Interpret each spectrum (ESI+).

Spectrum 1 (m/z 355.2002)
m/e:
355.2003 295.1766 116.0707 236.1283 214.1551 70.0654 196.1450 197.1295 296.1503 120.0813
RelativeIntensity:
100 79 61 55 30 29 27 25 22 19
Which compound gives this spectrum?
By mass alone: 120.0813 C8H10N+, 116.0707 C5H10NO2+, 70.0654 C4H8N+. Often a marker: 120.0813 (phenylalanine immonium), 70.0654 (proline immonium); isomers are possible. Retention time: 1.3 min.

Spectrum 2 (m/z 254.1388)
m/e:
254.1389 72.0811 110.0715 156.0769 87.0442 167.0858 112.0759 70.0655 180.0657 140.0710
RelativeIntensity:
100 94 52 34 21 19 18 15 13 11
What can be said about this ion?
Likely formula C13H19NO4 ([M+H]+, ion C13H20NO4+). (p = 0.70). Retention time: 1.3 min.
Peak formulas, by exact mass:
  70.0655 C4H8N+ (C9H12O4 lost)
  72.0811 C4H10N+ (C9H10O4 lost)
  87.0442 C4H7O2+ (C9H13NO2 lost)
  112.0759 C6H10NO+ (C7H10O3 lost)
  140.0710 C7H10NO2+ (C6H10O2 lost)
  180.0657 C9H10NO3+ (C4H10O lost)
  254.1389 C13H20NO4+ (precursor)

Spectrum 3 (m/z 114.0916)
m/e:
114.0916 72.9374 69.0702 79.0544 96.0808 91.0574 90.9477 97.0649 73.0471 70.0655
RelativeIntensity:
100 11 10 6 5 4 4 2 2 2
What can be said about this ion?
[M+H]+ of C6H11NO; best candidate, uncertain: Caprolactam, OC1=NCCCCC1. (p = 0.65). Retention time: 1.3 min.
Peak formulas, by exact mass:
  69.0702 C5H9+ (CH3NO lost)
  70.0655 C4H8N+ (C2H4O lost)
  79.0544 C6H7+ (H2O + NH3 lost)
  96.0808 C6H10N+ (H2O lost)
  97.0649 C6H9O+ (NH3 lost)
  114.0916 C6H12NO+ (precursor)
Ranked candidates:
  Caprolactam, OC1=NCCCCC1 as [M+H]+, p=0.65
  Aminocaproic acid, NCCCCCC(=O)O as [M+H-H2O]+, p=0.04
  something else, p=0.31

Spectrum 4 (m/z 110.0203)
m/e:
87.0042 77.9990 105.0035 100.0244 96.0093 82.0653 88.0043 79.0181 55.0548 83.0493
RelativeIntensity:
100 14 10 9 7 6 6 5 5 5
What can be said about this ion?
Reads as magnesium adduct ion (MgC2H4N3O+). (p = 0.91). Retention time: 1.3 min.

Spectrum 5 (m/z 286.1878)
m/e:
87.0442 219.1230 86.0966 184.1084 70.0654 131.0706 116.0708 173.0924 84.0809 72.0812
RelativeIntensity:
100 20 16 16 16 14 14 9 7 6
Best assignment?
Ion formula probably C12H24N5O3+. Another ion of the same compound would help confirm this. (p = 0.67). Retention time: 1.4 min.
Peak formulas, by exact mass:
  70.0654 C4H8N+
  72.0812 C4H10N+
  84.0809 C5H10N+
  86.0966 C5H12N+
  87.0442 C4H7O2+ (C8H17N5O lost)
  116.0708 C5H10NO2+ (C7H14N4O lost)
  131.0706 C6H11O3+ (C6H13N5 lost)
  173.0924 C7H13N2O3+ (C5H11N3 lost)
  184.1084 C8H14N3O2+ (C4H10N2O lost)

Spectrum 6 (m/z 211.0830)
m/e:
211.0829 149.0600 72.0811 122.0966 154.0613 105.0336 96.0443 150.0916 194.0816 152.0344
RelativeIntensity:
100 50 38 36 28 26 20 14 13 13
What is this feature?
Ion formula C8H11N4O3+; adduct and structure open. A better scan would help confirm this. Retention time: 1.4 min.

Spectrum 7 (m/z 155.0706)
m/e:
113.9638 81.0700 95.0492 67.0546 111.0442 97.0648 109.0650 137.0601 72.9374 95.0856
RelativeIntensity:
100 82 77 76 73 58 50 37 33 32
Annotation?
Neutral losses: H2O to 137.0601, CH2O2 to 109.0650, C2H4O2 to 95.0492, C2H2O3 to 81.0700. By mass alone: 137.0601 C8H9O2+, 111.0442 C6H7O2+, 109.0650 C7H9O+, 97.0648 C6H9O+, 95.0856 C7H11+, 95.0492 C6H7O+, 81.0700 C6H9+, 67.0546 C5H7+. Retention time: 1.4 min.

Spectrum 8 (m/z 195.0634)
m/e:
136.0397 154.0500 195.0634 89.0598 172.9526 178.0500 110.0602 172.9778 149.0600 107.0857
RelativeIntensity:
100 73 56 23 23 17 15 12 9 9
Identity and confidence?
Ion formula C8H12NaO4+; adduct and structure open. Another ion of the same compound would help confirm this. Some main peaks are unassigned, so the spectrum may be mixed. Retention time: 1.4 min.
